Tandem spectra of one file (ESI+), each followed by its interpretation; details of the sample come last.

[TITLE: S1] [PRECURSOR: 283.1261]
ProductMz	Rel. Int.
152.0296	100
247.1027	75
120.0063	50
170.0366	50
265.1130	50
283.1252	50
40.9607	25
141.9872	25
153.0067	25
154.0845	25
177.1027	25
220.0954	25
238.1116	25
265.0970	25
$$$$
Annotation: Composition C11H20N2NaO5+; not identified further. Another ion of the same compound would help confirm this. Observed at 6.0 min.

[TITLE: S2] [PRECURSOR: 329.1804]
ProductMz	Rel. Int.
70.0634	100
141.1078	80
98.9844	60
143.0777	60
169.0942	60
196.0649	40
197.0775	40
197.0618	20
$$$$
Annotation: Composition C14H25N4O5+; not identified further. A better scan would help confirm this. Observed at 6.0 min.

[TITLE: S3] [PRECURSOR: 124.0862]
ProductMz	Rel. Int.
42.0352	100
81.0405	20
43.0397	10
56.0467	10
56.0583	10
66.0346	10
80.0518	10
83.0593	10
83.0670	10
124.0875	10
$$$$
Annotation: Composition C6H10N3+; not identified further. Possibly formed in the source. Observed at 6.1 min.

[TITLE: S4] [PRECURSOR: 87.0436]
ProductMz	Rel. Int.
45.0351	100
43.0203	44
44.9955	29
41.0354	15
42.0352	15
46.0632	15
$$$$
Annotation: Ion formula probably C4H7O2+. This spectrum alone may not be enough to confirm it. Much of the strong signal is not assigned to this ion. Observed at 6.1 min.

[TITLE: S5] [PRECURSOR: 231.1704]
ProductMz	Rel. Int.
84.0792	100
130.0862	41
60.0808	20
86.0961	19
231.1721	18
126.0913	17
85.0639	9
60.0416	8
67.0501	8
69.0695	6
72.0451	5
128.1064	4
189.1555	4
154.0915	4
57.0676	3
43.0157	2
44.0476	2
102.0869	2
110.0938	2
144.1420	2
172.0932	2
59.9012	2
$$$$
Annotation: Fragments with one fitting formula: 86.0961 C5H12N+, 72.0451 C3H6NO+, 69.0695 C5H9+, 60.0808 C3H10N+. Often a marker: 86.0961 (leucine or isoleucine immonium); isomers are possible. Observed at 6.1 min.

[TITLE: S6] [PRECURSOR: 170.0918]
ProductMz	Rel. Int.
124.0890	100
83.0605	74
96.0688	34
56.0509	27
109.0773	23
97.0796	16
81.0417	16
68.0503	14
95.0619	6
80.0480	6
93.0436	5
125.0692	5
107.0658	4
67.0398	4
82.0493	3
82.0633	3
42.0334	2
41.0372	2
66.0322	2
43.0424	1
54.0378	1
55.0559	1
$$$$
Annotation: Ion formula probably C7H12N3O2+. This spectrum alone may not be enough to confirm it. Observed at 6.1 min.

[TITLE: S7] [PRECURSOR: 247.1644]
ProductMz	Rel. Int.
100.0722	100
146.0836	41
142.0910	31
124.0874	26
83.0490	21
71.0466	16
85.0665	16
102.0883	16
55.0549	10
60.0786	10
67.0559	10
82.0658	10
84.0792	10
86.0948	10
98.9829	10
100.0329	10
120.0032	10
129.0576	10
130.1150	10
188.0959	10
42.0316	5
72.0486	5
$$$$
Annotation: Ion formula probably C11H23N2O4+. A better scan would help confirm this. Observed at 6.1 min.

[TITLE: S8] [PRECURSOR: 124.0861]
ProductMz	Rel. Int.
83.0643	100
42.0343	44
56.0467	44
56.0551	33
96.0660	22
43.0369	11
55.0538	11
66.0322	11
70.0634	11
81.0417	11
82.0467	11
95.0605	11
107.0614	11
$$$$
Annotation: Composition C6H10N3+; not identified further. Possibly formed in the source. Much of the strong signal is not assigned to this ion. Observed at 6.2 min.

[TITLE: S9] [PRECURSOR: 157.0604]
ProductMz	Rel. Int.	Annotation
82.0531	100
111.0572	85
83.0605	60	C4H7N2+ loss of C2H2O3
81.0417	15
54.0326	10	C3H4N+ loss of C3H5NO3
84.0637	10
55.0371	5
95.0564	5
111.0794	5
$$$$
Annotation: Ion formula probably C6H9N2O3+. This spectrum alone may not be enough to confirm it. Observed at 6.2 min.
Ranked candidates for C6H8N2O3 [M+H]+: O=C(O)C(O)Cc1c[nH]cn1 50%; none of these 50%

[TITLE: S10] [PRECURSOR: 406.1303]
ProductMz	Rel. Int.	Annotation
406.1311	100	C14H25NNaO11+ precursor
388.1150	15
244.0724	7
305.0874	5	C12H17O9+ loss of C2H8NNaO2
203.0460	2
126.0486	2
143.0306	2	C4H8NaO4+
226.0664	2	C8H13NNaO5+ loss of C6H12O6
167.0302	1	C6H8NaO4+
203.0981	1
204.0966	1
210.0700	1
245.0503	1	C6H13O10+ loss of C8H12NNaO
328.0813	1
347.0453	1
$$$$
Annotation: [M+Na]+ of C14H25NO11; a weak lead is Gal.beta.1-4GlcNAc, CC(=O)NC1C(O)OC(CO)C(OC2OC(CO)C(O)C(O)C2O)C1O or something close to it. Likely class: Organooxygen compounds. Observed at 6.2 min.
Ranked candidates for C14H25NO11 [M+Na]+: Gal.beta.1-4GlcNAc, CC(=O)NC1C(O)OC(CO)C(OC2OC(CO)C(O)C(O)C2O)C1O 64%; Glycan Lacto-N-biose, CC(=O)NC1C(O)OC(CO)C(O)C1OC1OC(CO)C(O)C(O)C1O 4%; beta-Galp-(1->6)-GlcNAcp, CC(=O)NC1C(O)OC(COC2OC(CO)C(O)C(O)C2O)C(O)C1O 4%; none of these 28%

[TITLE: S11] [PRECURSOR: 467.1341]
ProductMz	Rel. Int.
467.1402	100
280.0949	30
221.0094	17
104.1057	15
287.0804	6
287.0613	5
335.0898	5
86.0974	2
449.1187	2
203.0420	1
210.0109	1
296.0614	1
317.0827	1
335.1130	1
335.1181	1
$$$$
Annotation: Neutral losses: C5H8O4 to 335.0898. Fragments with one fitting formula: 104.1057 C5H14NO+, 86.0974 C5H12N+. Often a marker: 104.1057 (choline); isomers are possible. Observed at 6.2 min.

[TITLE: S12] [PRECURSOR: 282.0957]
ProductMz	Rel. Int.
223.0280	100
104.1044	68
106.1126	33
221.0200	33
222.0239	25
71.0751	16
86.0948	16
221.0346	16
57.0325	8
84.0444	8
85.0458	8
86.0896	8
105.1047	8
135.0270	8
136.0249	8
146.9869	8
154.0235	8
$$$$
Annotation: Fragments with one fitting formula: 84.0444 C4H6NO+, 57.0325 C3H5O+. Observed at 6.2 min.

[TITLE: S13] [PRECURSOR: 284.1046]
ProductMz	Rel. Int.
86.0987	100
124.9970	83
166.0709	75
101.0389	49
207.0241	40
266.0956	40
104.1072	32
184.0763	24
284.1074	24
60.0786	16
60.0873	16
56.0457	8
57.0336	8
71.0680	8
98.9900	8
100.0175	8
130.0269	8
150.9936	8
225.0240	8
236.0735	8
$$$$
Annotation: Neutral losses: H2O to 266.0956. Fragments with one fitting formula: 104.1072 C5H14NO+, 101.0389 C8H5+, 57.0336 C3H5O+. Often a marker: 104.1072 (choline); isomers are possible. Observed at 6.2 min.

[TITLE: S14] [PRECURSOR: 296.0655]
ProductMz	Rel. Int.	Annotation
104.1058	100	C5H14NO+ choline
86.0961	44	C5H12N+
236.9963	5
71.0716	4
60.0819	3
45.0332	2
56.0499	2
$$$$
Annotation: [M+K]+ of C8H20NO6P, probably Glycero-3-phosphocholine, C[N+](C)(C)CCOP(=O)([O-])OCC(O)CO. Likely class: Glycerophospholipids. Another ion of the same compound would help confirm this. Observed at 6.2 min.

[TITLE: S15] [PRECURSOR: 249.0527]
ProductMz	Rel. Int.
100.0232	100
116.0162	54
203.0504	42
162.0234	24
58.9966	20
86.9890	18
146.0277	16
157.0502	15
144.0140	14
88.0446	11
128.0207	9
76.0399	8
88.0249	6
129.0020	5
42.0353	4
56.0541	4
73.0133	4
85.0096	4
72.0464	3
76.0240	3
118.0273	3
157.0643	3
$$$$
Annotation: Composition C8H13N2O5S+; not identified further. A better scan would help confirm this. Observed at 6.2 min.

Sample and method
Organism: Homo sapiens
Instrument: ABI Sciex 6600 TripleTOF
Strain: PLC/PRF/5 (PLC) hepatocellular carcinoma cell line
Material: Cultured cells
Genotype: wild type
This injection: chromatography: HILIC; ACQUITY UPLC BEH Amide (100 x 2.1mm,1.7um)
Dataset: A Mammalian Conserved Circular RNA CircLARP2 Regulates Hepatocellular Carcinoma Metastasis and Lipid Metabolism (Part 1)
